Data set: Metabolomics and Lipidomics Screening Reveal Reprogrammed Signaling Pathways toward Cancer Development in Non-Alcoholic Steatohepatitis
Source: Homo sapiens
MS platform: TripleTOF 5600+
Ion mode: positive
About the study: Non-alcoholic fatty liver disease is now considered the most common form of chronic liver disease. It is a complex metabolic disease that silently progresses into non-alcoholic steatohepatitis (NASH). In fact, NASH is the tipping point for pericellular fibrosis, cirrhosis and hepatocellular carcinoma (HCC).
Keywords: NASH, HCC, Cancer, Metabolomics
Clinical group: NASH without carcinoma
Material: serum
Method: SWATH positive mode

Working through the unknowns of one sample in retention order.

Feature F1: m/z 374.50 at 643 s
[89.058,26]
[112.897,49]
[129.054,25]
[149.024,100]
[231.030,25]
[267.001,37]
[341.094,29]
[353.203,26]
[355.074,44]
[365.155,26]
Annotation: Likely siloxane background ion. A better scan would help confirm this. Estimated probability 0.93.

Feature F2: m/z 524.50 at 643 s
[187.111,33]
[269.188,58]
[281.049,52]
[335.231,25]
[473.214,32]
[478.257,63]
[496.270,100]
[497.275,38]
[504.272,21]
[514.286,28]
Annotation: Likely siloxane background ion. A better scan would help confirm this. Estimated probability 0.93.

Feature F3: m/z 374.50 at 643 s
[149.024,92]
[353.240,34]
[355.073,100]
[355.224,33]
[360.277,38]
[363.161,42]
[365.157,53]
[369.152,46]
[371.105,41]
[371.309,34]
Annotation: Likely siloxane background ion. A better scan would help confirm this. Estimated probability 0.93.

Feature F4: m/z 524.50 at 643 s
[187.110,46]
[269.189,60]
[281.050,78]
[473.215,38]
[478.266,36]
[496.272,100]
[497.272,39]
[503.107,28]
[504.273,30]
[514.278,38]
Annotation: Likely siloxane background ion. A better scan would help confirm this. Estimated probability 0.93.

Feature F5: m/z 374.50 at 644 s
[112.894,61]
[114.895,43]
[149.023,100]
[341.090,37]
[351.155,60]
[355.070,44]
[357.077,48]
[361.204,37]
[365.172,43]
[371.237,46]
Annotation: Likely siloxane background ion. A better scan would help confirm this. Estimated probability 0.93.

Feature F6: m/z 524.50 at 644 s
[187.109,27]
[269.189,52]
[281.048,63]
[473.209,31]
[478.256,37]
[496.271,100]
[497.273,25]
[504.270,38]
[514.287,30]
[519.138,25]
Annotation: Likely siloxane background ion. A better scan would help confirm this. Estimated probability 0.93.

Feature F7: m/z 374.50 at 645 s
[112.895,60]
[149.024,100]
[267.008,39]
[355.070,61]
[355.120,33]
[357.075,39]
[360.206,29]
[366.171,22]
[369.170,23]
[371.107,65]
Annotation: Likely siloxane background ion. A better scan would help confirm this. Estimated probability 0.93.

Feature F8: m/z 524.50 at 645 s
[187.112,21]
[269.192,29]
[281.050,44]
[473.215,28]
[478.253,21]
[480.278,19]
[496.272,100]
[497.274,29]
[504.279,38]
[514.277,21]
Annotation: Likely siloxane background ion. A better scan would help confirm this. Estimated probability 0.93.

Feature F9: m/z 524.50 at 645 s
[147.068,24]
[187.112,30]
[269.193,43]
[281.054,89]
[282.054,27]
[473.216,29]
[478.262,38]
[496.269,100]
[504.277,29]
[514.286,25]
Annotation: Likely siloxane background ion. A better scan would help confirm this. Estimated probability 0.93.

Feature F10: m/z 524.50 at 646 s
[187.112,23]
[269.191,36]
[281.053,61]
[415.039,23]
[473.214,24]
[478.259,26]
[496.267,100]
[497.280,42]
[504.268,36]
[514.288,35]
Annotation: Likely siloxane background ion. A better scan would help confirm this. Estimated probability 0.93.

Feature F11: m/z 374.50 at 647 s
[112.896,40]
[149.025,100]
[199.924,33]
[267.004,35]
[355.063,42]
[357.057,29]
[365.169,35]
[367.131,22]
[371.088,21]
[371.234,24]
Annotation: Likely siloxane background ion. A better scan would help confirm this. Estimated probability 0.93.

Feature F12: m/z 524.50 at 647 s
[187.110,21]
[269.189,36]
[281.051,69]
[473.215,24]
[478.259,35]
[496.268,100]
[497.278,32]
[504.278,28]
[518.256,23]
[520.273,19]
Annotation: Likely siloxane background ion. A better scan would help confirm this. Estimated probability 0.93.

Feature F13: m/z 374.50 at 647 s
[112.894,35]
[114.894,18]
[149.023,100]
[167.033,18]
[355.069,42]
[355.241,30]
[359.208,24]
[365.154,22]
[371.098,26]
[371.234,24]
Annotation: Likely siloxane background ion. A better scan would help confirm this. Estimated probability 0.93.

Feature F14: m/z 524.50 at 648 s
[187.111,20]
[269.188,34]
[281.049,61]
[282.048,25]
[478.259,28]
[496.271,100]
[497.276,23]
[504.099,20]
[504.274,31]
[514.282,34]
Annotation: Likely siloxane background ion. A better scan would help confirm this. Estimated probability 0.93.

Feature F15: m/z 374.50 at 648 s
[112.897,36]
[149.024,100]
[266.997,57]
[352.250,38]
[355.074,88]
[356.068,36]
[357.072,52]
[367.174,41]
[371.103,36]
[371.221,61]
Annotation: Likely siloxane background ion. A better scan would help confirm this. Estimated probability 0.93.

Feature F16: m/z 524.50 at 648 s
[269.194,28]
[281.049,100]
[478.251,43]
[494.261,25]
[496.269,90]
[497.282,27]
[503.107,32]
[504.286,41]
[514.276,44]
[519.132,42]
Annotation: Likely siloxane background ion. A better scan would help confirm this. Estimated probability 0.93.

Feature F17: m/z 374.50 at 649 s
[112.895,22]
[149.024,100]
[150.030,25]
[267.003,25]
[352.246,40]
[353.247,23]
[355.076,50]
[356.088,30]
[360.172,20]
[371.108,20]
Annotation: Likely siloxane background ion. A better scan would help confirm this. Estimated probability 0.93.

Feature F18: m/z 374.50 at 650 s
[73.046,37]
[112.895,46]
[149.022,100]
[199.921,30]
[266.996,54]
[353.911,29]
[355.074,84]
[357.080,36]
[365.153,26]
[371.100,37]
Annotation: Likely siloxane background ion. A better scan would help confirm this. Estimated probability 0.93.

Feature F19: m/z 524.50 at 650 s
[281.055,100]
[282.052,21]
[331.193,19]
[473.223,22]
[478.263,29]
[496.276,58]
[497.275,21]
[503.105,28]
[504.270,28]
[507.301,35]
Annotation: Likely siloxane background ion. A better scan would help confirm this. Estimated probability 0.93.

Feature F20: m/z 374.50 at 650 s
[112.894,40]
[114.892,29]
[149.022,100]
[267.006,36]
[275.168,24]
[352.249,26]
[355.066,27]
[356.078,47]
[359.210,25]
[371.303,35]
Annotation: Likely siloxane background ion. A better scan would help confirm this. Estimated probability 0.93.

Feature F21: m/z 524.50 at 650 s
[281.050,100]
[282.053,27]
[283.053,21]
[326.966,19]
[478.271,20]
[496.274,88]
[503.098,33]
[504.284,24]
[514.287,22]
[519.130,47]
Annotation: Likely siloxane background ion. A better scan would help confirm this. Estimated probability 0.93.

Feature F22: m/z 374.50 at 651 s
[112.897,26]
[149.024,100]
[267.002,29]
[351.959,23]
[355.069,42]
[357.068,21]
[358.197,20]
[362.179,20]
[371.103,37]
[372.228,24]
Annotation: Likely siloxane background ion. A better scan would help confirm this. Estimated probability 0.93.

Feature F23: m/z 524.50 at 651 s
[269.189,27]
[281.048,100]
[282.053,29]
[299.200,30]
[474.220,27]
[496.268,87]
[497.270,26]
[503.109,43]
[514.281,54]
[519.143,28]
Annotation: Likely siloxane background ion. A better scan would help confirm this. Estimated probability 0.93.

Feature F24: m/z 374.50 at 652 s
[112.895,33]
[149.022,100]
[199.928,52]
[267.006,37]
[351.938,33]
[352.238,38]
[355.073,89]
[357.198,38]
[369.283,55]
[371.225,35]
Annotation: Likely siloxane background ion. A better scan would help confirm this. Estimated probability 0.93.

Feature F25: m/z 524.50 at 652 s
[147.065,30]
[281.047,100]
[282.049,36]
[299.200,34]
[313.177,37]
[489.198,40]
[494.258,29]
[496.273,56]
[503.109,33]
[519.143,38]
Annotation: Likely siloxane background ion. A better scan would help confirm this. Estimated probability 0.93.

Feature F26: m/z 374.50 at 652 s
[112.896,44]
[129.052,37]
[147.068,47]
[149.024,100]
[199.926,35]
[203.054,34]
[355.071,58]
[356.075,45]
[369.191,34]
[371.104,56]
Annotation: Likely siloxane background ion. A better scan would help confirm this. Estimated probability 0.93.

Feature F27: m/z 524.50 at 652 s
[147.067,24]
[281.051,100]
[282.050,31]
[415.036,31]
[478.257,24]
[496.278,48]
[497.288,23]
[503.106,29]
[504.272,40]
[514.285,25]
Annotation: Likely siloxane background ion. A better scan would help confirm this. Estimated probability 0.93.

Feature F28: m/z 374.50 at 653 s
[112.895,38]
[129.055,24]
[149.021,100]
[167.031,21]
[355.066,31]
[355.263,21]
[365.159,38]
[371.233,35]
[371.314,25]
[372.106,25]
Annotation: Likely siloxane background ion. A better scan would help confirm this. Estimated probability 0.93.

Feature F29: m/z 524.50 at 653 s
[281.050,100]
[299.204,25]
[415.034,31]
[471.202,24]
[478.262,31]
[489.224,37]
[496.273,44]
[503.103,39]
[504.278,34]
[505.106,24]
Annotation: Likely siloxane background ion. A better scan would help confirm this. Estimated probability 0.93.

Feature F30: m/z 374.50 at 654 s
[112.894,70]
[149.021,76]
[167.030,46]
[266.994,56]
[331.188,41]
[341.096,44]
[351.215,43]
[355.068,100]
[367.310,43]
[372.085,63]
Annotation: Likely siloxane background ion. A better scan would help confirm this. Estimated probability 0.93.

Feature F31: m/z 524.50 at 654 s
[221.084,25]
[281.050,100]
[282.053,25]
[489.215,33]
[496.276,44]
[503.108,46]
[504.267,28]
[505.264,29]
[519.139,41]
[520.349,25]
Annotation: Likely siloxane background ion. A better scan would help confirm this. Estimated probability 0.93.

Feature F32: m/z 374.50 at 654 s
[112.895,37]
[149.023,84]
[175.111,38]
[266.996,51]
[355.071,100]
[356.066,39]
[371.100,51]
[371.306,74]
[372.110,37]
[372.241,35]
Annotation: Likely siloxane background ion. A better scan would help confirm this. Estimated probability 0.93.

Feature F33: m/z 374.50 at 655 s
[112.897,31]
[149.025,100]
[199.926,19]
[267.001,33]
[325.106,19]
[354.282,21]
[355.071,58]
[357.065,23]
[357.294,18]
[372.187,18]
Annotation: Likely siloxane background ion. A better scan would help confirm this. Estimated probability 0.93.

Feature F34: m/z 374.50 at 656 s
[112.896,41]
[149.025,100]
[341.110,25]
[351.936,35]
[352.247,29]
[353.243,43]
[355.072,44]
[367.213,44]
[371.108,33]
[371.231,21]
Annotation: Likely siloxane background ion. A better scan would help confirm this. Estimated probability 0.93.
